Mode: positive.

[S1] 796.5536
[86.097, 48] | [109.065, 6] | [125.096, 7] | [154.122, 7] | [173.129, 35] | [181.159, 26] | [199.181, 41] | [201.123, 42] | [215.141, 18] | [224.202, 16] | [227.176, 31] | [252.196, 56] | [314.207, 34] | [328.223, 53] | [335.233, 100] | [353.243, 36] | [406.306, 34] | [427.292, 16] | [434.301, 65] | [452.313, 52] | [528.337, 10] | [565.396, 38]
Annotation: Fragments with one fitting formula: 173.129 C8H17N2O2+, 125.096 C8H13O+, 109.065 C7H9O+, 86.097 C5H12N+. Often a marker: 86.097 (leucine or isoleucine immonium); isomers are possible. Eluted at 631 s.

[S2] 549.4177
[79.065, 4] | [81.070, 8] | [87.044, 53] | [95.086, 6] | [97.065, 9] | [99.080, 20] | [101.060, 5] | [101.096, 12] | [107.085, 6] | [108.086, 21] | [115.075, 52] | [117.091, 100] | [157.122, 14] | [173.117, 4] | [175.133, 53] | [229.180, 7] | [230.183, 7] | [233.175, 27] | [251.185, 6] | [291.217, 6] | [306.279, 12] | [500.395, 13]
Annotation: Fragments with one fitting formula: 157.122 C9H17O2+, 117.091 C6H13O2+, 115.075 C6H11O2+, 107.085 C8H11+, 101.096 C6H13O+, 99.080 C6H11O+, 97.065 C6H9O+, 95.086 C7H11+, 87.044 C4H7O2+, 81.070 C6H9+. Formula candidates: C30H61O6S+ (83% of fragment height). Eluted at 670 s.

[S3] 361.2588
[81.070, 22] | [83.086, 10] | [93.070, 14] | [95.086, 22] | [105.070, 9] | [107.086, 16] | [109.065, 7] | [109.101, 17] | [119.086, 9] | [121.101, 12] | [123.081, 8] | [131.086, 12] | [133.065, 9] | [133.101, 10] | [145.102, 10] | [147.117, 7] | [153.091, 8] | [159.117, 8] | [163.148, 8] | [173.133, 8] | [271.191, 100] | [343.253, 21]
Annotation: Ion C19H37O6+, likely [M+H]+ of C19H36O6; structure open. Eluted at 605 s.
Peaks: 271.191 = C15H27O4+ | 173.133 = C13H17+ | 163.148 = C12H19+ | 159.117 = C12H15+ | 153.091 = C9H13O2+ | 147.117 = C11H15+ | 145.102 = C11H13+ | 133.101 = C10H13+ | 133.065 = C9H9O+ | 131.086 = C10H11+ | 123.081 = C8H11O+ | 121.101 = C9H13+ | 119.086 = C9H11+ | 109.101 = C8H13+ | 109.065 = C7H9O+ | 107.086 = C8H11+ | 105.070 = C8H9+ | 95.086 = C7H11+ | 93.070 = C7H9+ | 83.086 = C6H11+ | 81.070 = C6H9+

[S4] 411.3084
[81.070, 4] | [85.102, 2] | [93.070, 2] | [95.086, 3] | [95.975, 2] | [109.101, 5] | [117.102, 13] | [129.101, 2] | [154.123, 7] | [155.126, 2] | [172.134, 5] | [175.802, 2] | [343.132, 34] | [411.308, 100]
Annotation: Fragments with one fitting formula: 172.134 C9H18NO2+, 154.123 C9H16NO+, 117.102 C5H13N2O+, 109.101 C8H13+, 95.086 C7H11+, 93.070 C7H9+, 85.102 C6H13+, 81.070 C6H9+. Eluted at 694 s.

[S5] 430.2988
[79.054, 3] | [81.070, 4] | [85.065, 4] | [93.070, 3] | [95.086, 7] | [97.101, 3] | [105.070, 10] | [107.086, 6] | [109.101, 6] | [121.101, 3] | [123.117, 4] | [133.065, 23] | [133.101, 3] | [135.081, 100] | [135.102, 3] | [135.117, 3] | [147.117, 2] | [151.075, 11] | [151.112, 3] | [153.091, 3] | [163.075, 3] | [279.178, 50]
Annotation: Formula candidates: C23H44NO4S+ (88% of fragment height). The first would be C23H43NO4S as [M+H]+. Under C23H44NO4S+: peaks explained: 151.075 C9H11O2+, 135.081 C9H11O+, 133.065 C9H9O+, 123.117 C9H15+, 109.101 C8H13+, 107.086 C8H11+, 105.070 C8H9+, 95.086 C7H11+. Eluted at 664 s.

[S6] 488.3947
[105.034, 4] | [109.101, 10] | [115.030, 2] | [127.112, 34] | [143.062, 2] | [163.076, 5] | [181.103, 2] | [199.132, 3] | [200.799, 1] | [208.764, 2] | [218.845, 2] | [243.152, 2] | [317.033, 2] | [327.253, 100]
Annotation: Best ion formula, uncertain: C27H54NO6+. Eluted at 758 s.
Peaks: 327.253 = C19H35O4+ | 163.076 = C10H11O2+ | 127.112 = C8H15O+ | 109.101 = C8H13+

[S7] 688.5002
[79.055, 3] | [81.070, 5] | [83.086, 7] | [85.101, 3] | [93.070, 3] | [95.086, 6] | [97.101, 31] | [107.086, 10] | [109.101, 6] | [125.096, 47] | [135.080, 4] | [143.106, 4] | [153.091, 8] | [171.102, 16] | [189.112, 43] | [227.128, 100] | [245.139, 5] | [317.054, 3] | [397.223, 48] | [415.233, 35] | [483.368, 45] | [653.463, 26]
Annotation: Best ion formula, uncertain: C37H70NO10+. Eluted at 707 s.
Peaks: 653.463 = C37H65O9+ | 483.368 = C28H51O6+ | 415.233 = C21H35O8+ | 245.139 = C12H21O5+ | 227.128 = C12H19O4+ | 189.112 = C9H17O4+ | 171.102 = C9H15O3+ | 153.091 = C9H13O2+ | 135.080 = C9H11O+ | 125.096 = C8H13O+ | 109.101 = C8H13+ | 107.086 = C8H11+ | 97.101 = C7H13+ | 95.086 = C7H11+ | 83.086 = C6H11+ | 81.070 = C6H9+

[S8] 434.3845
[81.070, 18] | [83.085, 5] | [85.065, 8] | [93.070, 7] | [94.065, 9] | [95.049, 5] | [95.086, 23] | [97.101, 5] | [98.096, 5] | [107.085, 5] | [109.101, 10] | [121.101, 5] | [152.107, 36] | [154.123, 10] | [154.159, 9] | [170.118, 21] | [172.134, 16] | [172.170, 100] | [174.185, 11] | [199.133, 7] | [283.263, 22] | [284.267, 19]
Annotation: Best ion formula, uncertain: C24H52NO5+. Another ion of the same compound would help confirm this. Eluted at 693 s.
Peaks: 199.133 = C11H19O3+ | 174.185 = C10H24NO+ | 172.170 = C10H22NO+ | 172.134 = C9H18NO2+ | 170.118 = C9H16NO2+ | 154.159 = C10H20N+ | 154.123 = C9H16NO+ | 152.107 = C9H14NO+ | 121.101 = C9H13+ | 109.101 = C8H13+ | 107.085 = C8H11+ | 98.096 = C6H12N+ | 97.101 = C7H13+ | 95.086 = C7H11+ | 95.049 = C6H7O+ | 94.065 = C6H8N+ | 93.070 = C7H9+ | 85.065 = C5H9O+ | 83.085 = C6H11+ | 81.070 = C6H9+

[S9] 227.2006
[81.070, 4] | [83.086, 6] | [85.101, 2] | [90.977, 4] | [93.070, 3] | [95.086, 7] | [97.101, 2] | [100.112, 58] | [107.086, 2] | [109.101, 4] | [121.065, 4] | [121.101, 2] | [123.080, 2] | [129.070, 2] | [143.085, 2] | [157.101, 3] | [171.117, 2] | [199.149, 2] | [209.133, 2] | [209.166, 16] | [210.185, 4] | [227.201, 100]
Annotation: Ion formula C14H27O2+; adduct and structure open. Possibly formed in the source. Eluted at 644 s.

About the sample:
Source given for the study: environmental samples
Instrument: Q Exactive
Study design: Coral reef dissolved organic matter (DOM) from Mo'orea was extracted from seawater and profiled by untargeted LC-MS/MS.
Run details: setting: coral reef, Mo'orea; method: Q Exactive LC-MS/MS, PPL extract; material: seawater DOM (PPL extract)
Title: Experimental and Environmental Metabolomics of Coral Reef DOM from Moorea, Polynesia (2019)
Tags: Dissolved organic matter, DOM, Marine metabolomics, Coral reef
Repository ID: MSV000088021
